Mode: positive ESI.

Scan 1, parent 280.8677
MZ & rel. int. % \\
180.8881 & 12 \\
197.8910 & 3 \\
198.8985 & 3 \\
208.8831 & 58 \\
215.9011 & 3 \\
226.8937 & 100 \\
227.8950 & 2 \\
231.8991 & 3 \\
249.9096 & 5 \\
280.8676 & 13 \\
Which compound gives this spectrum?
Likely inorganic or metal-containing ion. RT = 0.1 min

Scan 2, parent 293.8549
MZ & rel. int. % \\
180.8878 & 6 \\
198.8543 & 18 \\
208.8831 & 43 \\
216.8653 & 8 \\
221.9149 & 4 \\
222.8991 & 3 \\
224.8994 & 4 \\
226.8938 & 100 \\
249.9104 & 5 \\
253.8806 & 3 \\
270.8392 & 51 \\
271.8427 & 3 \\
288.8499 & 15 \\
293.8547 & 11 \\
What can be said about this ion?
Likely inorganic or metal-containing ion. RT = 0.1 min

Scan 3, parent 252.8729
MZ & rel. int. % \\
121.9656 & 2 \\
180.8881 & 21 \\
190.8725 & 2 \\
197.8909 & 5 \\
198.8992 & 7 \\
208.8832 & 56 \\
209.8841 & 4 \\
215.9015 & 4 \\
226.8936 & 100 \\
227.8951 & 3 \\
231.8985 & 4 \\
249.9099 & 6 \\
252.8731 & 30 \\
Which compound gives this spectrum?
Likely inorganic or metal-containing ion. RT = 0.1 min

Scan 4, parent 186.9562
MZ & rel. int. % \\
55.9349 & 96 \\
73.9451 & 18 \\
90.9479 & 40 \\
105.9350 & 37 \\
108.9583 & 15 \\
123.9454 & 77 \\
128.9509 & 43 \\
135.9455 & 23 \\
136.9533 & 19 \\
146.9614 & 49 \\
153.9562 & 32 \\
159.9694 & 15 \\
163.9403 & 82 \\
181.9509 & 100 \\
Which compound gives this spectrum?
Likely inorganic or metal-containing ion. RT = 0.1 min

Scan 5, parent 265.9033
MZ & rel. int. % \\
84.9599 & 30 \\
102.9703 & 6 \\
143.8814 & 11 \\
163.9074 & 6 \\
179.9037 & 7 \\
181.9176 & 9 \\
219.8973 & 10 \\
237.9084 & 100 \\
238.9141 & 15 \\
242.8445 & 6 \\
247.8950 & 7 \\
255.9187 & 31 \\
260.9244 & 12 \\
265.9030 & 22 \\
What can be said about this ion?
Likely inorganic or metal-containing ion. RT = 0.1 min

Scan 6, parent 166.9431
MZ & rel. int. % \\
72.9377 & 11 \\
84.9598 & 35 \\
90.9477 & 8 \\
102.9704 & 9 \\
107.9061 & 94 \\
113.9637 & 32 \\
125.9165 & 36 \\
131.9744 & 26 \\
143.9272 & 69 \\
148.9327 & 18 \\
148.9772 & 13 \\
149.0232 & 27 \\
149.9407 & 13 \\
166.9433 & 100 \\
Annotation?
Likely inorganic or metal-containing ion. RT = 0.1 min

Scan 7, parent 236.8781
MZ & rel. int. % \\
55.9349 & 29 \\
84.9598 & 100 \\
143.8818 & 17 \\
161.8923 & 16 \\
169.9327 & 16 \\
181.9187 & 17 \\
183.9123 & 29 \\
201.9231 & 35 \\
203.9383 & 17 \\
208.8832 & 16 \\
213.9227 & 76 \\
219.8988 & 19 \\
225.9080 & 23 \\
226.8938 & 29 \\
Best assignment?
Likely inorganic or metal-containing ion. RT = 0.1 min

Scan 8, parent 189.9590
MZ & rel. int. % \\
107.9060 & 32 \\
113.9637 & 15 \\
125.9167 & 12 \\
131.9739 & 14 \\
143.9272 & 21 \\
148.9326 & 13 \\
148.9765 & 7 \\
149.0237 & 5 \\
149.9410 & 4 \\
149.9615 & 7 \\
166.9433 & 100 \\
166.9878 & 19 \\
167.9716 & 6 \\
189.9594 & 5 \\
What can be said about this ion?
Likely inorganic or metal-containing ion. RT = 0.1 min

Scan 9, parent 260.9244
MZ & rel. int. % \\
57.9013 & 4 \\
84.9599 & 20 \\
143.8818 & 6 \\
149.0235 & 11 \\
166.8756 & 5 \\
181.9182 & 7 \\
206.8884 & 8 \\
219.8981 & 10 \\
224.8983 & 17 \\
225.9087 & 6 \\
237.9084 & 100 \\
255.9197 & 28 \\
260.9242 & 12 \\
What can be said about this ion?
Likely inorganic or metal-containing ion. RT = 0.2 min

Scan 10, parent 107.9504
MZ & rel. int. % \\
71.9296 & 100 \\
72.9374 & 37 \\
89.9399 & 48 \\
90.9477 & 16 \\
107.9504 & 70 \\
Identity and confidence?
Likely inorganic or metal-containing ion. RT = 0.2 min

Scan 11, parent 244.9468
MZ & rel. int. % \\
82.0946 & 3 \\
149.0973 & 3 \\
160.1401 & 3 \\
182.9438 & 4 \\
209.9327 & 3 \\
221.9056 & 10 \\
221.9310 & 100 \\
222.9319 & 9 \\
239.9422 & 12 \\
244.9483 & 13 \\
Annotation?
Likely inorganic or metal-containing ion. RT = 0.2 min

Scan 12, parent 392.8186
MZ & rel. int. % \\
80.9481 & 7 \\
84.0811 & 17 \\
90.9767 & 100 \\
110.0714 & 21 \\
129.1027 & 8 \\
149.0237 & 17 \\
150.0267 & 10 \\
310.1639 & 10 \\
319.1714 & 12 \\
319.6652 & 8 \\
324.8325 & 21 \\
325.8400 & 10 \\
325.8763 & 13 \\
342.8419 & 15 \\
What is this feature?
By mass alone: 129.1027 C6H13N2O+, 110.0714 C5H8N3+, 84.0811 C5H10N+. Often a marker: 110.0714 (histidine immonium), 84.0811 (lysine or pipecolate immonium); isomers are possible. No formula scored well. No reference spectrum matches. RT = 0.3 min

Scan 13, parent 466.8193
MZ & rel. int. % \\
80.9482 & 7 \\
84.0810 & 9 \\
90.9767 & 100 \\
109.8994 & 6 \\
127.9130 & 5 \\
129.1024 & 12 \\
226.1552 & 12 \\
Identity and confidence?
Likely inorganic or metal-containing ion. RT = 0.3 min

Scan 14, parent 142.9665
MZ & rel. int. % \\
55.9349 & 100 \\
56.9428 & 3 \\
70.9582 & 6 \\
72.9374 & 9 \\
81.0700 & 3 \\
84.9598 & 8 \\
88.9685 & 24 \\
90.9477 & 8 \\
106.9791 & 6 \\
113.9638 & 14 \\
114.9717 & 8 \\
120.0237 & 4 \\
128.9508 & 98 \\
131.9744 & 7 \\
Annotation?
Likely inorganic or metal-containing ion. RT = 0.3 min

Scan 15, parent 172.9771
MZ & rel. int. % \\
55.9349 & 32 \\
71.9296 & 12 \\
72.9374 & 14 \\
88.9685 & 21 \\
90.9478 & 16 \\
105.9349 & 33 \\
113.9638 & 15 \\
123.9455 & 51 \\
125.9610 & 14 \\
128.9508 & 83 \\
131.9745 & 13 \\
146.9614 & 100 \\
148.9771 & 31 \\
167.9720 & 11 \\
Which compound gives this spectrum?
Likely inorganic or metal-containing ion. RT = 0.3 min

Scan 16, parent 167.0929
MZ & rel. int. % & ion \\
55.9349 & 6 &  \\
81.0449 & 24 & C4H5N2+ loss of C3H6N2O \\
84.9599 & 18 &  \\
105.9348 & 9 &  \\
107.9060 & 7 &  \\
122.0713 & 38 & C6H8N3+ loss of CH3NO \\
123.9453 & 12 &  \\
128.9507 & 11 &  \\
139.0979 & 55 & C6H11N4+ loss of CO \\
144.9975 & 14 &  \\
146.9615 & 11 &  \\
149.0234 & 11 &  \\
149.9610 & 9 &  \\
167.0929 & 100 & C7H11N4O+ (precursor) \\
What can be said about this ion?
[M+H]+ of C7H10N4O; best candidate, uncertain: 4-amino-5-formamidomethyl-2-methylpyrimidine, Cc1ncc(CNC=O)c(N)n1. This scan alone may not settle the call. RT = 0.3 min.
Chance of each structure for C7H10N4O [M+H]+: 4-amino-5-formamidomethyl-2-methylpyrimidine, Cc1ncc(CNC=O)c(N)n1: 51%; something else: 49%

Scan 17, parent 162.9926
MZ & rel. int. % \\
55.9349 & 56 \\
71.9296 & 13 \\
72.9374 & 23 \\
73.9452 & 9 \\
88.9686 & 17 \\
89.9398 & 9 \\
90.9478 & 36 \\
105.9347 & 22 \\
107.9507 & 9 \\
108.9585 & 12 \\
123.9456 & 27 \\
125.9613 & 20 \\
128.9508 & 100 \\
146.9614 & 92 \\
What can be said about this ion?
Likely inorganic or metal-containing ion. RT = 0.4 min

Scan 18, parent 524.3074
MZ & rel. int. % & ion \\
84.0808 & 34 & C5H10N+ \\
86.0962 & 11 & C5H12N+ \\
129.1023 & 100 & C6H13N2O+ \\
136.0757 & 35 & C8H10NO+ \\
248.1604 & 17 & C10H22N3O4+ \\
249.1608 & 12 & C14H21N2O2+ \\
440.4208 & 8 &  \\
524.3140 & 9 & C25H42N5O7+ (precursor) \\
Best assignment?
Ion formula probably C25H42N5O7+. RT = 0.6 min

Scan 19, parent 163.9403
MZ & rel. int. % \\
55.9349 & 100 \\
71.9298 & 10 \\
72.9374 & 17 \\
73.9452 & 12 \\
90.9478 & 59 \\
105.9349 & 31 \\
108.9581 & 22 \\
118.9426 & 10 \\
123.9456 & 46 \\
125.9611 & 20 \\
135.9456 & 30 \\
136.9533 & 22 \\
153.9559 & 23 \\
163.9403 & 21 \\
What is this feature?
Likely inorganic or metal-containing ion. RT = 0.7 min

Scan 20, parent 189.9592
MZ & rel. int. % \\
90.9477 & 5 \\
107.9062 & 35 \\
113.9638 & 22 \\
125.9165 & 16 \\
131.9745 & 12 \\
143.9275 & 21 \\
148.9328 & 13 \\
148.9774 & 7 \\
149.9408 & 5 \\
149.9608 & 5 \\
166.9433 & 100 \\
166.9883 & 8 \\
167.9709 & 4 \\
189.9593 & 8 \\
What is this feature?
Likely inorganic or metal-containing ion. RT = 0.8 min

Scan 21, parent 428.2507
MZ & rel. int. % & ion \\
70.0654 & 100 & C4H8N+ \\
84.0447 & 9 & C4H6NO+ \\
86.0967 & 18 & C5H12N+ \\
90.0549 & 14 & C3H8NO2+ \\
101.0710 & 20 & C4H9N2O+ \\
183.1496 & 64 & C10H19N2O+ \\
200.1033 & 52 & C8H14N3O3+ \\
201.0870 & 37 & C8H13N2O4+ \\
211.1440 & 12 & C11H19N2O2+ \\
218.1142 & 29 & C8H16N3O4+ \\
226.8932 & 13 &  \\
287.9478 & 7 &  \\
339.2024 & 11 & C16H27N4O4+ loss of C3H7NO2 \\
428.2529 & 8 & C19H34N5O6+ (precursor) \\
Best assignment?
Tentatively CCC(C)C(NC(=O)C1CCCN1)C(=O)NC(CCC(N)=O)C(=O)NC(C)C(=O)O or a related isomer (C19H33N5O6, [M+H]+). Class: Polypeptides. RT = 0.8 min.
Chance of each structure for C19H33N5O6 [M+H]+: CCC(C)C(NC(=O)C1CCCN1)C(=O)NC(CCC(N)=O)C(=O)NC(C)C(=O)O: 24%; CC(C)CC(NC(=O)C1CCCN1)C(=O)NC(CCC(N)=O)C(=O)NC(C)C(=O)O: 13%; something else: 63%

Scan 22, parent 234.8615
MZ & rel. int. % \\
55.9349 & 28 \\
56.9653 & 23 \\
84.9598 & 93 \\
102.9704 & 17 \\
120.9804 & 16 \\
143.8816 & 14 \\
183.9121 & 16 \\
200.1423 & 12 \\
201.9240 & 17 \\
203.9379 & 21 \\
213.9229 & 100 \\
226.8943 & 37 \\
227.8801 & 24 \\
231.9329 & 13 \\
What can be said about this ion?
Likely inorganic or metal-containing ion. RT = 0.8 min

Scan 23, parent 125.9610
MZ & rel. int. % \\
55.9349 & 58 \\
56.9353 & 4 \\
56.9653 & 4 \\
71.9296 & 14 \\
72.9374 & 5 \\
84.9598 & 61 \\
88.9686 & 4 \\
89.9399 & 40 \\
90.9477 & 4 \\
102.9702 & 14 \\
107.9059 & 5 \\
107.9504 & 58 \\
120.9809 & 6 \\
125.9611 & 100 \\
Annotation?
Likely inorganic or metal-containing ion. RT = 0.9 min

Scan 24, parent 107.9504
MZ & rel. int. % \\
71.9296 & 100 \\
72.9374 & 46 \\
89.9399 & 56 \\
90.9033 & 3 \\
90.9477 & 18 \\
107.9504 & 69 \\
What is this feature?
Likely inorganic or metal-containing ion. RT = 0.9 min

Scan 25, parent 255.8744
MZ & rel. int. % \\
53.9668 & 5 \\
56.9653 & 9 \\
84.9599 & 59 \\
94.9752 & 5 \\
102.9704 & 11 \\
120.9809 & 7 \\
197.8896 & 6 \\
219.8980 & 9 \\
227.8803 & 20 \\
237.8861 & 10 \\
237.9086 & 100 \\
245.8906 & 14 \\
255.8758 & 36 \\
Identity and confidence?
Likely inorganic or metal-containing ion. RT = 0.9 min

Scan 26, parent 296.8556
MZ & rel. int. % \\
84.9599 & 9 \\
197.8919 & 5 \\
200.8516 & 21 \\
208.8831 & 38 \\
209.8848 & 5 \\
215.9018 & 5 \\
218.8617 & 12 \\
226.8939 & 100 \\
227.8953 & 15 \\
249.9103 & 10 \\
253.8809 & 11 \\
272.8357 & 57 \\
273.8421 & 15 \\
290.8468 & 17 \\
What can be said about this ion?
Likely inorganic or metal-containing ion. RT = 1.0 min

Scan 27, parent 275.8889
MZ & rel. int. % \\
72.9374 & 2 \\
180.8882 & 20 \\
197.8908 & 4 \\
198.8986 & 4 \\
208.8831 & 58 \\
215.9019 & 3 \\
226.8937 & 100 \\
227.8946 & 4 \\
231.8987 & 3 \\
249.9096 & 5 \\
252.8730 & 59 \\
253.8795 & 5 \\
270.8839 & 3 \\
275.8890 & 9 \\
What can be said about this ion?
Likely inorganic or metal-containing ion. RT = 1.1 min

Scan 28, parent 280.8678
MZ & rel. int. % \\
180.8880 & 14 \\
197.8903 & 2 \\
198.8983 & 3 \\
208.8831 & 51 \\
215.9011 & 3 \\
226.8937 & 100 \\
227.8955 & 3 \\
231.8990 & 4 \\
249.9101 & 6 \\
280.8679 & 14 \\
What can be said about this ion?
Likely inorganic or metal-containing ion. RT = 1.1 min

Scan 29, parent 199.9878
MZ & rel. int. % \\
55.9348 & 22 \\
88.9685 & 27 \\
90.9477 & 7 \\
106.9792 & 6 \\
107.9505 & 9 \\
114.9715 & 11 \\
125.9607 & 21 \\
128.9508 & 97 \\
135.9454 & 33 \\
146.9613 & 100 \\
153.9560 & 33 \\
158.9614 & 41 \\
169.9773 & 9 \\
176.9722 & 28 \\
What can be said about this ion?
Likely inorganic or metal-containing ion. RT = 1.1 min

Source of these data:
Species named by the depositors: Bacteria
Acquired on: Q Exactive
This injection: strain: JB232
Data set: Cheese culture extracts 20190516
